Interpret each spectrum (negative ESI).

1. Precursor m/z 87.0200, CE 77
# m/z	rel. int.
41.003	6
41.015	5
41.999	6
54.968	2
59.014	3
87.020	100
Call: Ion formula C2H3N2O2-; adduct and structure open. It comes off at 5.0 min.

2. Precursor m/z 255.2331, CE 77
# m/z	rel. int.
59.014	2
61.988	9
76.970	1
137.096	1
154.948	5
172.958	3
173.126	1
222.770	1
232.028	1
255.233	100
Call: Ion formula C16H31O2-; adduct and structure open. It comes off at 5.0 min.

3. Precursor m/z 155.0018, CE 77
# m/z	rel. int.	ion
44.978	3
52.920	4
59.014	100	C2H3O2-
76.970	11	CHO2S-
Call: Ion formula probably C3H7O5S-. It comes off at 4.9 min.

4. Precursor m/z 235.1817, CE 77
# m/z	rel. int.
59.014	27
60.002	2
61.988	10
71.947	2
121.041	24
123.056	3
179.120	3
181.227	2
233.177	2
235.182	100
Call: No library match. No confident formula. Losses from the precursor: C4H8 to 179.120. Low-mass fragments fit 123.056 C6H7N2O-. It comes off at 4.9 min.

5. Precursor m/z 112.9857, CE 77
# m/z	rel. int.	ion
68.996	100	CF3-
112.986	17	C2F3O2- precursor
Call: Likely Trifluoroacetic acid, O=C(O)C(F)(F)F (C2HF3O2, [M-H]-). Likely class: Carboxylic acids and derivatives. It comes off at 5.0 min.
Candidates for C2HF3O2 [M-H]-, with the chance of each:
Trifluoroacetic acid, O=C(O)C(F)(F)F (0.76)
something else (0.24)

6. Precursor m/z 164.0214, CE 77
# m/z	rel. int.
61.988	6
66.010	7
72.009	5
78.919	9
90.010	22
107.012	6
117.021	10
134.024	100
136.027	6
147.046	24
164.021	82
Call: Ion formula C5H2N5O2-; adduct and structure open. It comes off at 4.9 min.

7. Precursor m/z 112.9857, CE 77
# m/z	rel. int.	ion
68.996	100	CF3-
112.986	12	C2F3O2- precursor
Call: Likely Trifluoroacetic acid, O=C(O)C(F)(F)F (C2HF3O2, [M-H]-). Likely class: Carboxylic acids and derivatives. It comes off at 4.9 min.
Candidates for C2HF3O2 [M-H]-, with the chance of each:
Trifluoroacetic acid, O=C(O)C(F)(F)F (0.82)
something else (0.18)

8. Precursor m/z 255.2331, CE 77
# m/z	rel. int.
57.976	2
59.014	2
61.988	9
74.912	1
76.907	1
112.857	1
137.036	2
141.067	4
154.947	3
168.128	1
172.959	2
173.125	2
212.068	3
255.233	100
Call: Ion formula probably C16H31O2-. It comes off at 4.9 min.

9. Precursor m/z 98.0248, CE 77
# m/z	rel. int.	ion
41.999	5	CNO-
46.040	5
59.014	12	C2H3O2-
59.976	6
98.025	100	C4H4NO2- precursor
Call: C4H4NO2-; most likely C4H5NO2 as [M-H]-. No structure assigned. It comes off at 4.9 min.
Candidates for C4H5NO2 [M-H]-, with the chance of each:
Succinimide, O=C1CCC(=O)N1 (0.32)
something else (0.68)

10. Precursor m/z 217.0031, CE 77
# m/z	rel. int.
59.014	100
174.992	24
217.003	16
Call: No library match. No confident formula. Losses from the precursor: C2H2O to 174.992. Low-mass fragments fit 59.014 C2H3O2-. It comes off at 5.0 min.

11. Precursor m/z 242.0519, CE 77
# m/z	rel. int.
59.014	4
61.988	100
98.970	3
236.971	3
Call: Ion formula probably C6H12NO9-. It comes off at 5.0 min.

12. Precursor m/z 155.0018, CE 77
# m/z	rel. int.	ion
59.014	100	C2H3O2-
76.970	7	CHO2S-
109.020	3
111.020	6
145.187	4
Call: Ion formula probably C3H7O5S-. A better scan would help confirm this. It comes off at 5.0 min.

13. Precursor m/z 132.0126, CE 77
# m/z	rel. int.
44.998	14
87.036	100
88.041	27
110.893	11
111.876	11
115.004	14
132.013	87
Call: Ion formula C4H6NO2S-; adduct and structure open. A better scan would help confirm this. It comes off at 4.9 min.

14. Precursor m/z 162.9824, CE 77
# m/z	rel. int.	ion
43.996	3
45.996	4
61.988	35
63.886	3
63.922	3
68.025	16
74.025	6
98.935	3
101.071	5
118.993	100	C2F5-
119.050	5
133.061	4
134.902	3
141.167	4
Call: Ion formula probably C3F5O2-. A better scan would help confirm this. It comes off at 4.9 min.

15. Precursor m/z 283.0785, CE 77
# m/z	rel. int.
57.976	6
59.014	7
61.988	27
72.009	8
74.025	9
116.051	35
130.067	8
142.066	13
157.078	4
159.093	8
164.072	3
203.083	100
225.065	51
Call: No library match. No confident formula. Low-mass fragments fit 74.025 C2H4NO2-, 72.009 C2H2NO2-, 59.014 C2H3O2-. It comes off at 5.0 min.

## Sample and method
Sample origin: Mus musculus
MS platform: Thermo orbitrap exploris 240
Time: 2 h
Material: differentiated brown adipocytes
Treatment: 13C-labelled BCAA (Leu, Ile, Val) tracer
Genotype: MBC knockout
Sample: Cell
Title: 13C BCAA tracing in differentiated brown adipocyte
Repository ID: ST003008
